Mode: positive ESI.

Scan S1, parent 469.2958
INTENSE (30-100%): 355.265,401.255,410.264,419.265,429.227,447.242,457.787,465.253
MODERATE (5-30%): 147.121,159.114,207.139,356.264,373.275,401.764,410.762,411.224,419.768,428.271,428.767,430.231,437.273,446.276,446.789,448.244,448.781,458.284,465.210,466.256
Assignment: Ion formula probably C29H41O5+. This ion alone may not settle the call. Much of the strong signal is not assigned to this ion. RT 5.0 min.

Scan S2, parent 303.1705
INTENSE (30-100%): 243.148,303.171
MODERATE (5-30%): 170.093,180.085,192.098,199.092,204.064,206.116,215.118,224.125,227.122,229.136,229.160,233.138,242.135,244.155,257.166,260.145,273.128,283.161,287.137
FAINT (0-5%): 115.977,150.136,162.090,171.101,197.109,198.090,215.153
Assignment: C17H23N2O3+; most likely C17H22N2O3 as [M+H]+. No structure assigned. RT 5.0 min.

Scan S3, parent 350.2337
INTENSE (30-100%): 269.190 [C19H25O+ (CH7NO3 lost)],305.214,315.195 [C20H27O3+ (H2O + NH3 lost)]
MODERATE (5-30%): 110.071,112.885,153.075,165.070 [C13H9+ (C7H23NO4 lost)],171.074,179.086 [C14H11+ (C6H21NO4 lost)],189.127 [C13H17O+ (C7H15NO3 lost)],191.143 [C13H19O+ (C7H13NO3 lost)],195.105,199.150 [C15H19+ (C5H13NO4 lost)],208.144,209.133,245.153 [C16H21O2+ (C4H11NO2 lost)],251.178 [C19H23+ (CH9NO4 lost)],252.186,253.183,259.223,271.165,271.203,285.192,287.212,297.186 [C20H25O2+ (2 H2O + NH3 lost)],316.194,332.235,334.209
Assignment: Ion formula probably C20H32NO4+. (p = 0.87). RT 5.1 min.

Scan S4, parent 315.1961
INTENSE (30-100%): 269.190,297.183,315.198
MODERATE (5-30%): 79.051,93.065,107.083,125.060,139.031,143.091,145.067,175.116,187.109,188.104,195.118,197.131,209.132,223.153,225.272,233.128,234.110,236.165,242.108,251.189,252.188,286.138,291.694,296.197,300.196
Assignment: C20H27O3+; most likely C20H26O3 as [M+H]+. No structure assigned. Much of the strong signal is not assigned to this ion. RT 5.0 min.

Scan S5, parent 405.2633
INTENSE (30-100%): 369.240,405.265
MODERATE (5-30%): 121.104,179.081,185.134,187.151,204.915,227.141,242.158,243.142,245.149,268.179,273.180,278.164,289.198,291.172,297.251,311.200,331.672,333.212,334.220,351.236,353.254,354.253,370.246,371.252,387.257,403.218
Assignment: C24H37O5+; most likely C24H36O5 as [M+H]+. No structure assigned. RT 4.9 min.

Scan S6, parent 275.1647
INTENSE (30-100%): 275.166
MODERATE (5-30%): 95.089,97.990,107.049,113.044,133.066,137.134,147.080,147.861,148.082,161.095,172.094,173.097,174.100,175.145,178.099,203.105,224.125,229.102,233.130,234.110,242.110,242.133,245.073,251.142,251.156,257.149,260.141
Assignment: Ion formula probably C17H23O3+. RT 5.0 min.

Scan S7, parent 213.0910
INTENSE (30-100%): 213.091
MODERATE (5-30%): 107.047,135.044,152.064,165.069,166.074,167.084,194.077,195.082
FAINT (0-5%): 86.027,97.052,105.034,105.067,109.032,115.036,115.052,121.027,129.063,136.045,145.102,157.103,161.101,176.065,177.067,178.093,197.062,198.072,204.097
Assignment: C14H13O2+; most likely C14H12O2 as [M+H]+. No structure assigned. RT 5.0 min.

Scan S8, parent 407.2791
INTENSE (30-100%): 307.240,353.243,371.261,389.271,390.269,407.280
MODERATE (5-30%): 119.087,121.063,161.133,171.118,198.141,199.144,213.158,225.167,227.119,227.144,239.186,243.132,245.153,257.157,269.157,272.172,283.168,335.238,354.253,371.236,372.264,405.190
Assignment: Ion formula C24H39O5+; adduct and structure open. RT 5.1 min.

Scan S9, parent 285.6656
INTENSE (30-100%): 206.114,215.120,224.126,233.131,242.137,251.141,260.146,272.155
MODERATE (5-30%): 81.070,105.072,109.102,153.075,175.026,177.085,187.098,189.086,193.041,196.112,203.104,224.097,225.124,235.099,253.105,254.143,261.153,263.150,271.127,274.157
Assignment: Small ions: 81.070 C6H9+. RT 5.0 min.

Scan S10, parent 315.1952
INTENSE (30-100%): 251.180 [C19H23+ (CH2O2 + H2O lost)],269.190 [C19H25O+ (CH2O2 lost)],315.195 [precursor]
MODERATE (5-30%): 175.111 [C12H15O+ (C8H12O2 lost)],181.104,195.119,252.183,270.192,271.201,297.188 [C20H25O2+ (H2O lost)]
FAINT (0-5%): 107.087,109.067,155.086,159.120,165.069 [C13H9+ (C7H18O3 lost)],167.088,169.103,180.092,189.127,196.120,209.132 [C16H17+ (C4H10O3 lost)],211.151,213.126,223.143,236.151,253.198,298.186,313.176
Assignment: Ion formula C20H27O3+; adduct and structure open. This scan alone may not settle the call. (p = 0.98). RT 5.1 min.

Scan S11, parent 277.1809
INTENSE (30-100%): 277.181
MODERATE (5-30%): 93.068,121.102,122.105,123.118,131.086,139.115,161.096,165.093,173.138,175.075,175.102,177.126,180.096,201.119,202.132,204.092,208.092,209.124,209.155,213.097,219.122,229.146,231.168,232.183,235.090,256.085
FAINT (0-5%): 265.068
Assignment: Ion formula C17H25O3+; adduct and structure open. This scan alone may not settle the call. RT 4.9 min.

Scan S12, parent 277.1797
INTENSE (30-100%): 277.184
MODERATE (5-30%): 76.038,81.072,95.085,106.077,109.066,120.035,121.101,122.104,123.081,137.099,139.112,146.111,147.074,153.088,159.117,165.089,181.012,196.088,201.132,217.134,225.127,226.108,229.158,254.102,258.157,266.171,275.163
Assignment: Small ions: 159.117 C12H15+, 121.101 C9H13+, 76.038 C2H6NO2+. RT 5.0 min.

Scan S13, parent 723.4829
INTENSE (30-100%): 315.195,355.263,373.273
MODERATE (5-30%): 193.120 [C10H18NaO2+],251.178,269.191 [C19H25O+],299.166 [C19H23O3+],319.238,337.253,353.253 [C17H37O7+],356.268,374.275,391.280 [C22H40NaO4+],392.285
FAINT (0-5%): 119.088,133.102 [C10H13+],159.121,189.129,233.154 [C15H21O2+],261.184,297.183 [C18H26NaO2+],316.201,317.206,345.285,357.270,389.194,407.281 [C24H39O5+],409.298 [C24H41O5+]
Assignment: Ion formula probably C42H68NaO8+. This scan alone may not settle the call. (p = 0.65). RT 5.1 min.

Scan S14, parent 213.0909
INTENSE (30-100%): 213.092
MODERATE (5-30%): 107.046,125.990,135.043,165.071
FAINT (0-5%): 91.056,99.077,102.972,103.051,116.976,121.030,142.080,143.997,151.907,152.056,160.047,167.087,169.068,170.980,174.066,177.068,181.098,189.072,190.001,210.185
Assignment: Ion formula C14H13O2+; adduct and structure open. RT 5.1 min.

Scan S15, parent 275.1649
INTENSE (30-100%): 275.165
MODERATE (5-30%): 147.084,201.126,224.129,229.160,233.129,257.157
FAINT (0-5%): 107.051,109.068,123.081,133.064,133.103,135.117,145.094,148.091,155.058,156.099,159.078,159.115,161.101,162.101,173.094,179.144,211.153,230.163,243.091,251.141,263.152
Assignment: Ion formula probably C17H23O3+. RT 5.0 min.

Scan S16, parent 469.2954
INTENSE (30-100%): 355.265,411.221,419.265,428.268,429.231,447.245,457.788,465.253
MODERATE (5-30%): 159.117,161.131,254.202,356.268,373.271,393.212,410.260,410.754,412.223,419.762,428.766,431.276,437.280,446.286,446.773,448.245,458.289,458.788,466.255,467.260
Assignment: Small ions: 159.117 C12H15+. RT 5.0 min.

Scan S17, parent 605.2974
INTENSE (30-100%): 180.103 [C10H14NO2+],303.171 [C17H23N2O3+]
MODERATE (5-30%): 148.078,150.093 [C9H12NO+],151.111 [C10H15O+],166.085,181.099 [C9H13N2O2+],225.166,255.119,273.158,285.127 [C21H17O+],286.133 [C19H16N3+],291.175 [C21H23O+],293.193 [C21H25O+],301.156 [C17H21N2O3+],304.140 [C13H22NO7+],304.175,305.141,355.254,365.215,403.240,413.259 [C28H33N2O+ (C5H8N2O6 lost)],431.332,477.290 [C28H37N4O3+ (C5H4O4 lost)],527.191,549.318,602.367,605.291
Assignment: Ion formula probably C33H41N4O7+. This scan alone may not settle the call. (p = 0.71). RT 4.9 min.

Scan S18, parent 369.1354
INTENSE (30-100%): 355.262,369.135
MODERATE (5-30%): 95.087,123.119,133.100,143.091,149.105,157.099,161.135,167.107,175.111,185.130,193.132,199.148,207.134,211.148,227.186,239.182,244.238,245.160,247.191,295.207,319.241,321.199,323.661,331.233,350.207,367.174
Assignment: Ion formula probably C16H26NaO6S+. This ion alone may not settle the call. Much of the strong signal is not assigned to this ion. RT 4.9 min.

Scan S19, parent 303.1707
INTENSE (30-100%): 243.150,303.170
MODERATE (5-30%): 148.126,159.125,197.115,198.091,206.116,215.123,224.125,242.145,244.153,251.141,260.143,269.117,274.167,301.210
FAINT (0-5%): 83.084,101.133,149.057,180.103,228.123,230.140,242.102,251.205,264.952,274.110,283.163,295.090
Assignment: Ion formula probably C17H23N2O3+. RT 5.0 min.

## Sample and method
Organism or sample type: Mus musculus
Acquired on: maXis
Study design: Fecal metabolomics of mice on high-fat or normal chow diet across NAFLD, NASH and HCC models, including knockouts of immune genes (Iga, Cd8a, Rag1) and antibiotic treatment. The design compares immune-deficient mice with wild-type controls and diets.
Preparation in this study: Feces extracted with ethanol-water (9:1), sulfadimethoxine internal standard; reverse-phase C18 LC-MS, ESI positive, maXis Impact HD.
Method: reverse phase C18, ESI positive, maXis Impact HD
Material: feces
Extract: ethanol-water (9:1)
Health: FVB NASH driven HCC, CD8ko
Time: 5 months
Antibiotics: none
Strain: FVB
Genotype: Cd8a knockout
Treatment: high-fat diet
Dataset: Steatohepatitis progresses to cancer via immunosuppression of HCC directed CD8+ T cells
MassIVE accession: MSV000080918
